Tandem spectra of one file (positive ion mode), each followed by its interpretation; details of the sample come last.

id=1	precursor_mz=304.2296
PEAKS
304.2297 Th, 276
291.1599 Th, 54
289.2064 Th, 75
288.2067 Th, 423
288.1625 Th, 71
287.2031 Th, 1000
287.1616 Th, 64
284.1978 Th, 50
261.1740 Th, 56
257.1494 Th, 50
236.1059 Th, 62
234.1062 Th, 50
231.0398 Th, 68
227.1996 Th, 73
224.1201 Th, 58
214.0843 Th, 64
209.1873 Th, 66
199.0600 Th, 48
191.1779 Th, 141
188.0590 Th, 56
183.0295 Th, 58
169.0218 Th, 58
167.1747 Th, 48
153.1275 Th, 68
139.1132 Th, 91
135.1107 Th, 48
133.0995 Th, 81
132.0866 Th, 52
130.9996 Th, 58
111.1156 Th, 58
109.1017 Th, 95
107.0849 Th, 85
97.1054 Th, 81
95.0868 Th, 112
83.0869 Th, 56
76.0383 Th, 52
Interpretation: Losses from the precursor: NH3 to 287.2031. By mass alone: 111.1156 C8H15+, 109.1017 C8H13+, 76.0383 C2H6NO2+. Retention 374 s.

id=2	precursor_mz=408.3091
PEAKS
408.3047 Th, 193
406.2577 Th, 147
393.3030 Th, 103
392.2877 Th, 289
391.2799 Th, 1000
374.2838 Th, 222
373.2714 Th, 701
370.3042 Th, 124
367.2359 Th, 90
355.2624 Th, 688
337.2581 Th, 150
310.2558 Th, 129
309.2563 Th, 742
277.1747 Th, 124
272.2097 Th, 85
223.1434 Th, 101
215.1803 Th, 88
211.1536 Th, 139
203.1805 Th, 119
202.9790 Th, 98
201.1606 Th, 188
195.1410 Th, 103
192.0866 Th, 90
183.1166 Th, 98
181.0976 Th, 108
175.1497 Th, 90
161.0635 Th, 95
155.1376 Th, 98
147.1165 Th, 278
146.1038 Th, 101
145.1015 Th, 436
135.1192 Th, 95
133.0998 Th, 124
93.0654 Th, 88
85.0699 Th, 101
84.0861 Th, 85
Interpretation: The ion is C24H42NO4+. Retention 374 s.
Annotated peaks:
  133.0998: C10H13+
  145.1015: C11H13+
  147.1165: C11H15+
  183.1166: C14H15+
  309.2563: C23H33+ (loss of CH9NO4)
  337.2581: C20H35NO3+•
  355.2624: C24H35O2+ (loss of 2 H2O + NH3)
  373.2714: C24H37O3+ (loss of H2O + NH3)
  408.3047: C24H42NO4+ precursor

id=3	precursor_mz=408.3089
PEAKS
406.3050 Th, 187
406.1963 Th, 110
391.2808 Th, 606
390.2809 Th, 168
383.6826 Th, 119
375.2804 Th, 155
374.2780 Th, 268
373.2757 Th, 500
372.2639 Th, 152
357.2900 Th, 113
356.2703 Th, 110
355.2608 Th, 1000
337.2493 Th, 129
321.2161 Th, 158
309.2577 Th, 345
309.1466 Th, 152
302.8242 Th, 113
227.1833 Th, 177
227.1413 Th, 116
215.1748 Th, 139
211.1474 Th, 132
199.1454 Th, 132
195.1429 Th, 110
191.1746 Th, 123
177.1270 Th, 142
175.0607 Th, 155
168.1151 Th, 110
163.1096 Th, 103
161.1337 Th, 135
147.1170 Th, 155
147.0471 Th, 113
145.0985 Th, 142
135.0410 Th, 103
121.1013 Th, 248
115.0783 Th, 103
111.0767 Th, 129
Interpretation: Ion C24H42NO4+, likely [M+NH4]+ of C24H38O4; structure open. Retention 377 s.

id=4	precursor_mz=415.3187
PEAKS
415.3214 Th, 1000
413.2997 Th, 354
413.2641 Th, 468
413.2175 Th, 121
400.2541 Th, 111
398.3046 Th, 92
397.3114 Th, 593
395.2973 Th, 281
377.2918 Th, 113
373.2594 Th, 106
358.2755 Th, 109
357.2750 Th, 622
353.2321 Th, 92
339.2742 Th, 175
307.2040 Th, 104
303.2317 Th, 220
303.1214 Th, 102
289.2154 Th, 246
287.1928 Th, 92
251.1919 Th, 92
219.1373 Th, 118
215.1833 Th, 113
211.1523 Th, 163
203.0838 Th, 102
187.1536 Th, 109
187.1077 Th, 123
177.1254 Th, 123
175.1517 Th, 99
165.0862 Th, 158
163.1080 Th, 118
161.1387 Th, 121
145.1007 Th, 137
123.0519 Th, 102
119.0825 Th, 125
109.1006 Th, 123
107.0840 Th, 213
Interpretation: Ion formula probably C27H43O3+. Retention 362 s.

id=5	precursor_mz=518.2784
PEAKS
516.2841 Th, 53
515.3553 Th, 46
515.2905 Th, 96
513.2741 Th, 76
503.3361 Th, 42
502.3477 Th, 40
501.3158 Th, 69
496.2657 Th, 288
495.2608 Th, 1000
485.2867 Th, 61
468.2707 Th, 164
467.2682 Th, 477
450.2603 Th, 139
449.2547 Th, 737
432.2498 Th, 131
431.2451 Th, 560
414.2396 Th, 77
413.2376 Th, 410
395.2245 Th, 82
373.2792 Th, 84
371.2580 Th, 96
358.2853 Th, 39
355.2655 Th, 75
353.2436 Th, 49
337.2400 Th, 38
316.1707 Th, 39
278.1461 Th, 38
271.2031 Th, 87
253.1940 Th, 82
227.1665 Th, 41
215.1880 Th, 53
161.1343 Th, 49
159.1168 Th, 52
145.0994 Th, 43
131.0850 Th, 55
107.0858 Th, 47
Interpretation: By mass alone: 159.1168 C12H15+, 131.0850 C10H11+. Retention 366 s.

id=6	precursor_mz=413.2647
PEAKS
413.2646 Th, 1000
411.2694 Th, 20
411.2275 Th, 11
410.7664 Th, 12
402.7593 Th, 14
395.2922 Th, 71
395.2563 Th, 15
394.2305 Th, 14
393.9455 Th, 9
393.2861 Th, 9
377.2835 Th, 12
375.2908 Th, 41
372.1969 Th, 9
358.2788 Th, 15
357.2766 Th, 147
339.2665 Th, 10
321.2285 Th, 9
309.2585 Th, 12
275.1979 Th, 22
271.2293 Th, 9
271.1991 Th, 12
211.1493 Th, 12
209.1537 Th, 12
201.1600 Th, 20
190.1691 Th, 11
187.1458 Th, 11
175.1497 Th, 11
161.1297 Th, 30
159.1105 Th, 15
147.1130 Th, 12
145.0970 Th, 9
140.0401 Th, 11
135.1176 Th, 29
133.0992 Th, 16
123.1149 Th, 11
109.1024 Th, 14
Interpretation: Ion formula probably C24H38NaO4+. Retention 370 s.
Annotated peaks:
  209.1537: C13H21O2+
  395.2563: C24H36NaO3+ (loss of H2O)
  413.2646: C24H38NaO4+ precursor

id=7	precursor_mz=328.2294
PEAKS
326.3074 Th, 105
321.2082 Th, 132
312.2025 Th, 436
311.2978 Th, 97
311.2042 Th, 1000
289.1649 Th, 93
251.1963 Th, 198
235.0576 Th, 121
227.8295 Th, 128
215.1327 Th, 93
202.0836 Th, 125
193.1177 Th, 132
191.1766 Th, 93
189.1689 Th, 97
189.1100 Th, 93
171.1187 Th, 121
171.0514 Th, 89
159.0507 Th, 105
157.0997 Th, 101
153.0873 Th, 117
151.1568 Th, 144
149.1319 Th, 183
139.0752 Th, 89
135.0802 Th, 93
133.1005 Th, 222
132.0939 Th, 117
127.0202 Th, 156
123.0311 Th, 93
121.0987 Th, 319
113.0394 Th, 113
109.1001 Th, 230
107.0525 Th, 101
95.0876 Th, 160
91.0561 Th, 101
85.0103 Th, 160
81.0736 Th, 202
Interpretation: Losses from the precursor: NH3 to 311.2042. By mass alone: 149.1319 C11H17+, 109.1001 C8H13+. Retention 367 s.

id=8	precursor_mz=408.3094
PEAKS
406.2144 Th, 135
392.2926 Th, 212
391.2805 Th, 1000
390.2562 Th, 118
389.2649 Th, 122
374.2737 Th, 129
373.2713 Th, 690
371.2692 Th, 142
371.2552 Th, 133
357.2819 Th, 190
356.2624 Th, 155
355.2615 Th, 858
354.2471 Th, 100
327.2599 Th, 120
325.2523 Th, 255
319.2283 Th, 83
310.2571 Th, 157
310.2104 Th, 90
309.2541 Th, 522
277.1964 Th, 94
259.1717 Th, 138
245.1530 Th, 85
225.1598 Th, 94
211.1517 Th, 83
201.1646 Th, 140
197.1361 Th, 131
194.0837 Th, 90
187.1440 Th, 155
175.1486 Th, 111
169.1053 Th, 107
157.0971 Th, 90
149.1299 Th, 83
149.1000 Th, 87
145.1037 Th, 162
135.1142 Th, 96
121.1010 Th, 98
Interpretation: Ion C24H42NO4+, likely [M+NH4]+ of C24H38O4; structure open. Class: Steroids and steroid derivatives. This scan alone may not settle the call. Retention 376 s.
Possible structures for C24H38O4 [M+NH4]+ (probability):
  9% 3a,7k-chenodeoxy-cholic-acid, CC(CCC(=O)O)C1CCC2C3C(=O)CC4CC(O)CCC4(C)C3CCC12C
  7% 12-Ketolithocholic acid, CC(CCC(=O)O)C1CCC2C3CCC4CC(O)CCC4(C)C3CC(=O)C12C
  7% 7beta-Hydroxy-12-oxo-5beta-cholan-24-oic Acid, CC(CCC(=O)O)C1CCC2C3C(O)CC4CCCCC4(C)C3CC(=O)C12C
  5% CC(CCC(=O)O)C1CCC2C3CC(=O)C4CC(O)CCC4(C)C3CCC12C
  4% 3beta-Hydroxy-11-oxo-5beta-cholan-24-oic Acid, CC(CCC(=O)O)C1CCC2C3CCC4CC(O)CCC4(C)C3C(=O)CC12C
  68% something else
Annotated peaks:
  121.1010: C9H13+
  325.2523: C23H33O+ (loss of CH9NO3)
  355.2615: C24H35O2+ (loss of 2 H2O + NH3)
  373.2713: C24H37O3+ (loss of H2O + NH3)
  391.2805: C24H39O4+ (loss of NH3)
  392.2926: C24H40O4+•

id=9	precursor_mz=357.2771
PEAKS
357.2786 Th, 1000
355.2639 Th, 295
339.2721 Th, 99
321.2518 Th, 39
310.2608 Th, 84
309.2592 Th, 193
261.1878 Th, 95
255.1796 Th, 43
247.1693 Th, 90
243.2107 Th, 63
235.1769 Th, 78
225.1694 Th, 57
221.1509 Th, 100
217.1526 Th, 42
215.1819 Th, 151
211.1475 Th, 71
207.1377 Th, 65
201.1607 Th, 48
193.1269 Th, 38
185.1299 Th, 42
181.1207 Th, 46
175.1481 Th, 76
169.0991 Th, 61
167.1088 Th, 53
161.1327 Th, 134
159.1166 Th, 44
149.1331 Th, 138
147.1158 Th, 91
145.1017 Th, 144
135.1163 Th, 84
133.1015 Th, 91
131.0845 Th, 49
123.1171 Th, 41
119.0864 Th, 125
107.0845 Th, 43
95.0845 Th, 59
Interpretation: The ion is C24H37O2+. Retention 373 s.

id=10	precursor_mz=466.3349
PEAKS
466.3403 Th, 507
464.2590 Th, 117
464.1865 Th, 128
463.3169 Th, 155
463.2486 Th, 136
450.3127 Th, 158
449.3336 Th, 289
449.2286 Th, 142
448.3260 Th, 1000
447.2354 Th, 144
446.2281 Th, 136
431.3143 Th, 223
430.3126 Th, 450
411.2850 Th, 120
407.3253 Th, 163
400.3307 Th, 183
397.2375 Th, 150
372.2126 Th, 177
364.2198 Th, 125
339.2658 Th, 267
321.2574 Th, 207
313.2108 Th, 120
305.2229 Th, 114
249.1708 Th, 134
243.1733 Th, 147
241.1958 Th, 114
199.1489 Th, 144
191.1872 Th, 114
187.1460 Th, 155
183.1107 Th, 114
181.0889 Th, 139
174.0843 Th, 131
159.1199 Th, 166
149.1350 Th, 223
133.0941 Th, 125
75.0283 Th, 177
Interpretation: Losses from the precursor: H2O to 448.3260, 2 H2O to 430.3126. Retention 375 s.

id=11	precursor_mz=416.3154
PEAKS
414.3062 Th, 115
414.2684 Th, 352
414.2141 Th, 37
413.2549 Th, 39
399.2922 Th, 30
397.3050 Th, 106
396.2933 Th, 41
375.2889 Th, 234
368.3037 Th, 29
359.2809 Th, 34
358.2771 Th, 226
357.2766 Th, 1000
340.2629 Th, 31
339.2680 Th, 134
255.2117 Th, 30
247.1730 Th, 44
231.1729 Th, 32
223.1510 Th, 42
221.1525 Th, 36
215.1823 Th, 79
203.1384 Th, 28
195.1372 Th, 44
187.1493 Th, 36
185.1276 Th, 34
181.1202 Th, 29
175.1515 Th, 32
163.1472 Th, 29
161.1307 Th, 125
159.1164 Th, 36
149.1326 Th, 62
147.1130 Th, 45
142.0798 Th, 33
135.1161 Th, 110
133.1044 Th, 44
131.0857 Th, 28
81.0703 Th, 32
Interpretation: Ion formula probably C26H42NO3+. This scan alone may not settle the call. Retention 369 s.
Annotated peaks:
  135.1161: C10H15+
  149.1326: C11H17+
  195.1372: C12H19O2+
  339.2680: C24H35O+ (loss of C2H7NO2)
  357.2766: C24H37O2+ (loss of C2H5NO)
  375.2889: C24H39O3+ (loss of C2H3N)

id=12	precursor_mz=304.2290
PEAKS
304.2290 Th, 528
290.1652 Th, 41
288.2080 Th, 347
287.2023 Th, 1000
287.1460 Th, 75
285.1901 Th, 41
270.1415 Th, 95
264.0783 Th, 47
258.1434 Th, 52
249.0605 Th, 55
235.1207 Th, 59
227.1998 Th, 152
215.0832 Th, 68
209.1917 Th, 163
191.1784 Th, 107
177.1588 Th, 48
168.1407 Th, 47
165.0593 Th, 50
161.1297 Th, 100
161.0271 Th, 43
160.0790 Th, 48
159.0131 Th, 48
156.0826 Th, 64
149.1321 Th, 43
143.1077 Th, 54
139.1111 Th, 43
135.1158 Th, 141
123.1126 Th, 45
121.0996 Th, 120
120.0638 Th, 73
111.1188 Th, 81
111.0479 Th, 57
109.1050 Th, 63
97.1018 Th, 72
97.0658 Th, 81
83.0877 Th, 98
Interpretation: Losses from the precursor: NH3 to 287.2023. Retention 373 s.

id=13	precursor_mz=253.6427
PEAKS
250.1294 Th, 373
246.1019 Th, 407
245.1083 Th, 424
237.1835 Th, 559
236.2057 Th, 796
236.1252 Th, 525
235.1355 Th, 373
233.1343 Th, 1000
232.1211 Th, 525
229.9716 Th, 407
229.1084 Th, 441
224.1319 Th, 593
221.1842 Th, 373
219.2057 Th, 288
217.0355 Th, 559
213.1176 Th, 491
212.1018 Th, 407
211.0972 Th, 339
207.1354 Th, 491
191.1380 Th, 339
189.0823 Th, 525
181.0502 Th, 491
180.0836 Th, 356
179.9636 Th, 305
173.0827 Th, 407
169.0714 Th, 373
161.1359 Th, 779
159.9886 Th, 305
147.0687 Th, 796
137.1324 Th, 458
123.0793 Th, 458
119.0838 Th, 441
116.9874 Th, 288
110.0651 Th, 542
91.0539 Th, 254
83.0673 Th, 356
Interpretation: Not annotated. Retention 374 s.

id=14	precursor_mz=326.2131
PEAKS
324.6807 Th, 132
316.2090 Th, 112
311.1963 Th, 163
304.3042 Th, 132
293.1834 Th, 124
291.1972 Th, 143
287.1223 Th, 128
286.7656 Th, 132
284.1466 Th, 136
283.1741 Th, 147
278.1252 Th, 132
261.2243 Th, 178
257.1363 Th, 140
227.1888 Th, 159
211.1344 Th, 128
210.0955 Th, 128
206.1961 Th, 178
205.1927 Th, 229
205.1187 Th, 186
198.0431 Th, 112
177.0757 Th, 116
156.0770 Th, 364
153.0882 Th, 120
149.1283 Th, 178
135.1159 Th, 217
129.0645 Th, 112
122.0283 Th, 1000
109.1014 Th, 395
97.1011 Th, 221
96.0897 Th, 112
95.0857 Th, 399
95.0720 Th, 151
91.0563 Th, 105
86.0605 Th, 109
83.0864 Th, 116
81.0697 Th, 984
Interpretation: Ion C18H32NO2S+, likely [M+H]+ of C18H31NO2S; structure open. Retention 363 s.

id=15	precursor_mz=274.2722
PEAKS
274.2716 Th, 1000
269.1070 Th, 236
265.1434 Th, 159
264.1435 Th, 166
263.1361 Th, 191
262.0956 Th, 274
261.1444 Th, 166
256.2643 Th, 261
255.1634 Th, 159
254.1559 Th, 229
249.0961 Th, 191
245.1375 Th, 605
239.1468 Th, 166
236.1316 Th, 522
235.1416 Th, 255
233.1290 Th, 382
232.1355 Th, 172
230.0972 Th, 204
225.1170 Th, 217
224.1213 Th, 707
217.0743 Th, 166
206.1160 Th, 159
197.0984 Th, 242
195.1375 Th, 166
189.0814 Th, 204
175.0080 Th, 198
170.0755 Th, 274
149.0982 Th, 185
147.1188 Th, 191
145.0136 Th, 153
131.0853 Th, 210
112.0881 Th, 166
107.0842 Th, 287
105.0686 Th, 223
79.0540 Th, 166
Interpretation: Ion formula probably C16H36NO2+. Some main peaks are unassigned, so the spectrum may be mixed. Retention 376 s.

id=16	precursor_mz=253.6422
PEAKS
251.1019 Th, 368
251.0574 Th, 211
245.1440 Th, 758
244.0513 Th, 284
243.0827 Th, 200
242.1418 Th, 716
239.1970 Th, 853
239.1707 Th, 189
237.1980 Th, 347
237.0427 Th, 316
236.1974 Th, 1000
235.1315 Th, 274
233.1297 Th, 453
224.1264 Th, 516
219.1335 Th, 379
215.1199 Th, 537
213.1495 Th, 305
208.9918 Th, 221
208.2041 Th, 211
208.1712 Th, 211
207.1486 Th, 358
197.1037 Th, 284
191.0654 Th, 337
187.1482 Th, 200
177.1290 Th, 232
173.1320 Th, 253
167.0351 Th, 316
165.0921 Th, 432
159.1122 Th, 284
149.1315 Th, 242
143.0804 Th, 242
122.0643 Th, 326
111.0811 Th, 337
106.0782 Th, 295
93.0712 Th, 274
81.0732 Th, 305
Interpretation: No annotation. Retention 371 s.

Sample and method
Sample origin: Mus musculus
Instrument: maXis
Method: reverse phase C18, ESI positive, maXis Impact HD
Health: FVB, NASH driven HCC, no IgA
Genotype: Iga knockout
Antibiotics: none
Extract: ethanol-water (9:1)
Strain: FVB
Material: feces
Time: 5 months
Treatment: high-fat diet
Dataset: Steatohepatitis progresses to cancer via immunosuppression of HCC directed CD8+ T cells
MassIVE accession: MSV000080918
